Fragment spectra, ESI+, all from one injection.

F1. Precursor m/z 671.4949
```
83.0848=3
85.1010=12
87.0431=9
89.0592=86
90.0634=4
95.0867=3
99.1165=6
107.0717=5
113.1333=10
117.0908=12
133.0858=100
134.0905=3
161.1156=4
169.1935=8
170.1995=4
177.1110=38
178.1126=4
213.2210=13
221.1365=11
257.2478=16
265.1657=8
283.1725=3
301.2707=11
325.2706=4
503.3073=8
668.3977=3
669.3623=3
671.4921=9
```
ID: Likely formula C34H70O12 ([M+H]+, ion C34H71O12+). Class: Organooxygen compounds. (p = 0.77). Elutes at 4.6 min.
Ranked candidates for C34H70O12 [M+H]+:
  CCCCCCCCCCCCOCCOCCOCCOCCOCCOCCOCCOCCOCCOCCOCCO (40%)
  not listed (60%)

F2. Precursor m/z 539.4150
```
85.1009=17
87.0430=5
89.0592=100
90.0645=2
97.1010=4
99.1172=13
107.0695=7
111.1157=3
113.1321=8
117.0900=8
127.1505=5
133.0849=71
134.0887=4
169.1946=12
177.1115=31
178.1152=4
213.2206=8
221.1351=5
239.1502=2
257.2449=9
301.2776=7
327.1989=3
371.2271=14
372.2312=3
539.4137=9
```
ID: Likely formula C28H58O9 ([M+H]+, ion C28H59O9+). Class: Organooxygen compounds. (p = 0.90). Elutes at 4.7 min.
Ranked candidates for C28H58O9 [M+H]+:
  Octaethylene glycol monododecyl ether, CCCCCCCCCCCCOCCOCCOCCOCCOCCOCCOCCOCCO (47%)
  CC(C)CC(C)CC(CC(C)C)OCCOCCOCCOCCOCCOCCOCCOCCO (5%)
  not listed (48%)

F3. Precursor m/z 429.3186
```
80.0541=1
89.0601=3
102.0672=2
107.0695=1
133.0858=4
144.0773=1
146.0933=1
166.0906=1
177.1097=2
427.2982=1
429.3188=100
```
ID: Likely formula C22H46O6 ([M+Na]+, ion C22H46NaO6+). Another ion of the same compound would help confirm this. (p = 0.71). Elutes at 4.9 min.

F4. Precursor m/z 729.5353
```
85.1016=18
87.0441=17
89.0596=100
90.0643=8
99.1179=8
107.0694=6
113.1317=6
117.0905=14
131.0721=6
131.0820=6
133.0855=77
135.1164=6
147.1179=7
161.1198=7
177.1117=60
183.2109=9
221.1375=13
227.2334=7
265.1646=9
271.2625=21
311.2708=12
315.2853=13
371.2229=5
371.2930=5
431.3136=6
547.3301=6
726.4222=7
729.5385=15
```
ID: Likely formula C37H76O13 ([M+H]+, ion C37H77O13+). Class: Organooxygen compounds. (p = 0.89). Elutes at 4.9 min.
Ranked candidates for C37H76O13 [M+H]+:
  CCCCCCCCCCCCCOCCOCCOCCOCCOCCOCCOCCOCCOCCOCCOCCOCCO (36%)
  CC(C)CCCCCCCCCCOCCOCCOCCOCCOCCOCCOCCOCCOCCOCCOCCOCCO (6%)
  CCCCCCC(CCCCC)COCCOCCOCCOCCOCCOCCOCCOCCOCCOCCOCCOCCO (5%)
  CCCCCCCC(CCCCC)OCCOCCOCCOCCOCCOCCOCCOCCOCCOCCOCCOCCO (4%)
  not listed (49%)

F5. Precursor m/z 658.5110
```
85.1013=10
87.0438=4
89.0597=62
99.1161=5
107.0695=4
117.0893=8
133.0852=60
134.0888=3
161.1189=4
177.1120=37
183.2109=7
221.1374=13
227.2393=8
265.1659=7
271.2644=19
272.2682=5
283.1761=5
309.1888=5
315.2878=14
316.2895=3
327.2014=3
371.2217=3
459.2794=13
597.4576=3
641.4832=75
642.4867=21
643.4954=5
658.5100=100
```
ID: Neutral losses: NH3 to 641.4832. [M+NH4]+ of C33H68O11; a weak lead is C13-Alcohol-10-ethoxylate, CCCCCCCCCCCCCOCCOCCOCCOCCOCCOCCOCCOCCOCCOCCO or something close to it. (p = 0.52). Elutes at 5.0 min.
Ranked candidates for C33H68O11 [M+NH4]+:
  C13-Alcohol-10-ethoxylate, CCCCCCCCCCCCCOCCOCCOCCOCCOCCOCCOCCOCCOCCOCCO (40%)
  CC(C)CCCCCCCCCCOCCOCCOCCOCCOCCOCCOCCOCCOCCOCCO (7%)
  not listed (53%)

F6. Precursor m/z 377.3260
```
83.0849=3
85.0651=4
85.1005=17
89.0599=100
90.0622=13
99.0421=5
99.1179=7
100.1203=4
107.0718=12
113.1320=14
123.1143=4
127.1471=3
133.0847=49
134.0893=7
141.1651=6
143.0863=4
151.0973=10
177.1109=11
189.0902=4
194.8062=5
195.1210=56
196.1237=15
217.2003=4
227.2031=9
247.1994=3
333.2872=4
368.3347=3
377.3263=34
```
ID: The ion is C21H45O5+. This scan alone may not settle the call. Elutes at 5.4 min.

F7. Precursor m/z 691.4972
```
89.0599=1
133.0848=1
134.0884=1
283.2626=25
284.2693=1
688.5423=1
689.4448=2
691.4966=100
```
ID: Tentative composition C35H72NaO11+. Another ion of the same compound would help confirm this. (p = 0.55). Elutes at 5.7 min.

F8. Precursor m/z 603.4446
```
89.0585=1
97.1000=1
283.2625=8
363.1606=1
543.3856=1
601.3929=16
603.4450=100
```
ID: Tentative composition C31H64NaO9+. Another ion of the same compound would help confirm this. Elutes at 5.8 min.

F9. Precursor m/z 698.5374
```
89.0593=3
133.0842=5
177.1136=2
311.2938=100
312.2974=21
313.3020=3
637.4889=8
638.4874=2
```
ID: [M+NH4]+ of C36H72O11; a weak lead is CCCCCCCCCCCCCCCCCC(=O)OCCOCCOCCOCCOCCOCCOCCOCCOCCO or something close to it. Class: Fatty Acyls. (p = 0.70). Elutes at 6.4 min.
Ranked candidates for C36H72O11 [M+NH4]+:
  CCCCCCCCCCCCCCCCCC(=O)OCCOCCOCCOCCOCCOCCOCCOCCOCCO (70%)
  not listed (30%)

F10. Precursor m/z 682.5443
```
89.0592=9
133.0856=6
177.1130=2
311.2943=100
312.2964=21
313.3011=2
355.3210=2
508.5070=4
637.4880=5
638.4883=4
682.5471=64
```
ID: [M+NH4]+ of C36H72O10; a weak lead is CCCCCCCCCCCCCCCCCC(=O)OCCOCCOCCOCCOCCOCCOCCOCCOCC or something close to it. Class: Fatty Acyls. (p = 0.68). Elutes at 6.4 min.
Ranked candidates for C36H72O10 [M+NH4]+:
  CCCCCCCCCCCCCCCCCC(=O)OCCOCCOCCOCCOCCOCCOCCOCCOCC (68%)
  CCCCCCCCC=CCCCCCCCCOCCOCCOCCOCCOCCOCCOCCOCCOCCO (4%)
  not listed (28%)

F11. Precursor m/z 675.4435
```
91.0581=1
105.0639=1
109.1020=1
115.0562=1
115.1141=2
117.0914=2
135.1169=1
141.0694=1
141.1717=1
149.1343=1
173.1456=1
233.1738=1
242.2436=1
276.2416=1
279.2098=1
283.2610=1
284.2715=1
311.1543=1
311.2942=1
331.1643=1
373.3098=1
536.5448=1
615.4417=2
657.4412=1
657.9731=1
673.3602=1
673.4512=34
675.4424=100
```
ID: Tentative composition C34H68KO10+. Another ion of the same compound would help confirm this. Elutes at 6.4 min.

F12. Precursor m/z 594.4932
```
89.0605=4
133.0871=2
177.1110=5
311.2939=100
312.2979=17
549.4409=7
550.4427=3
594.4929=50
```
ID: [M+NH4]+ of C32H64O8; a weak lead is CCCCCCCCCCCCCCCCCC(=O)OCCOCCOCCOCCOCCOCCOCC or something close to it. Class: Fatty Acyls. (p = 0.62). Elutes at 6.6 min.
Ranked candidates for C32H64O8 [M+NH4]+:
  CCCCCCCCCCCCCCCCCC(=O)OCCOCCOCCOCCOCCOCCOCC (62%)
  CCCCCCCCC=CCCCCCCCCOCCOCCOCCOCCOCCOCCOCCO (5%)
  not listed (33%)

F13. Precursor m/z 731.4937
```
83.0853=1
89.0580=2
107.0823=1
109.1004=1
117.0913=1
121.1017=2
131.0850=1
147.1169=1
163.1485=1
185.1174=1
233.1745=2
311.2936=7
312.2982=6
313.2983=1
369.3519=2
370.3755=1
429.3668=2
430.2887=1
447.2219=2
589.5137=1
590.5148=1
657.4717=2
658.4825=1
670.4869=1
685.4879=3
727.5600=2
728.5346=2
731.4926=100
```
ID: Neutral losses: CH2O2 to 685.4879. Tentative composition C37H72NaO12+. Another ion of the same compound would help confirm this. (p = 0.58). Elutes at 6.7 min.

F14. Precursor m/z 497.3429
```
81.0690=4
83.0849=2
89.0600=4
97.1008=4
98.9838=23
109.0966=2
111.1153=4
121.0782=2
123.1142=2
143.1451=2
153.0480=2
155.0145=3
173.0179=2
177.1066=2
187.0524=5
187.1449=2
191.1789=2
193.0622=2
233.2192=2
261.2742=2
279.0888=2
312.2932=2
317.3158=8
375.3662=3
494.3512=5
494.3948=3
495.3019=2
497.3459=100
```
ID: Small ions: 97.1008 C7H13+, 89.0600 C4H9O2+, 83.0849 C6H11+. Commonly read as 89.0600 (polyethylene glycol unit), though other structures fit. Elutes at 6.7 min.

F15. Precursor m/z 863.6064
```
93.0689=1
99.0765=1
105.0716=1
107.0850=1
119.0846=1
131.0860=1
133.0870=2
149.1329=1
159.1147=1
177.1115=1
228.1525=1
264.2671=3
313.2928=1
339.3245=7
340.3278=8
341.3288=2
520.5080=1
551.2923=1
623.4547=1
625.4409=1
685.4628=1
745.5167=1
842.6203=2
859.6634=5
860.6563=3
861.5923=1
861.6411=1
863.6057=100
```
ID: Small ions: 131.0860 C10H11+, 119.0846 C9H11+, 107.0850 C8H11+. Elutes at 6.8 min.

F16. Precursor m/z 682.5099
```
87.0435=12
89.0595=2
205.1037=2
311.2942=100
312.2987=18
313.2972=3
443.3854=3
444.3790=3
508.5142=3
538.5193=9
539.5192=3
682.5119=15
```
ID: Tentative composition C35H72NO11+. (p = 0.50). Elutes at 6.8 min.
Ranked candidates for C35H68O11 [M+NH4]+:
  CCCCCCCCCCCCCCCCCC(=O)OCCOCCOCCOCCOCCOCCOCCOCC(=O)OC (12%)
  CCCCCCCCCCCCCCCCCC(=O)OCCOCCOCCOCCOCCOCCOCCOCCC(=O)O (6%)
  CCCCCCCCCCCCCCCCCC(=O)OCCOCCOCCOCCOCCOCCOCCOCCOC=O (in silico) (5%)
  not listed (77%)

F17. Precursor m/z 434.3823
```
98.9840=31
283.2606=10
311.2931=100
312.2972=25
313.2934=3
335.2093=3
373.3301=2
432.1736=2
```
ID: The ion is C24H52NO5+. Some main peaks are unassigned, so the spectrum may be mixed. Elutes at 6.9 min.

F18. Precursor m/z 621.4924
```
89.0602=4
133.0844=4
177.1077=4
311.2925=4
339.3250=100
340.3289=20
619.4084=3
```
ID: Likely formula C34H68O9 ([M+H]+, ion C34H69O9+). This scan alone may not settle the call. (p = 0.89). Elutes at 7.1 min.
Ranked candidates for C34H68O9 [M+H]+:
  CCCCCCCCCCCCCCCCCCCC(=O)OCCOCCOCCOCCOCCOCCOCCO (in silico) (15%)
  not listed (85%)

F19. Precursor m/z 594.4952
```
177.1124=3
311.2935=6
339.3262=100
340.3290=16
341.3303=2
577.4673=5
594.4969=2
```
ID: Likely formula C32H64O8 ([M+NH4]+, ion C32H68NO8+). Some main peaks are unassigned, so the spectrum may be mixed. Elutes at 7.3 min.

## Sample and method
Organism or sample type: Homo sapiens
Acquired on: maXis
Preparation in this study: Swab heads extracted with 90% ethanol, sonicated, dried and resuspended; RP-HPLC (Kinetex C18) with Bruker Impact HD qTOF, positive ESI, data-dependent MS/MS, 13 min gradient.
Study design: Fecal swab extracts from citizen-science participants were profiled by untargeted LC-MS/MS. The design compares people who reported no antibiotic use in the past year with those who used antibiotics recently.
Material: feces (swab extract)
Extract: 90% ethanol
Method: RP C18 LC-MS/MS positive, maXis qTOF
Data set: AMG 500 antibiotics 09222016
Accession: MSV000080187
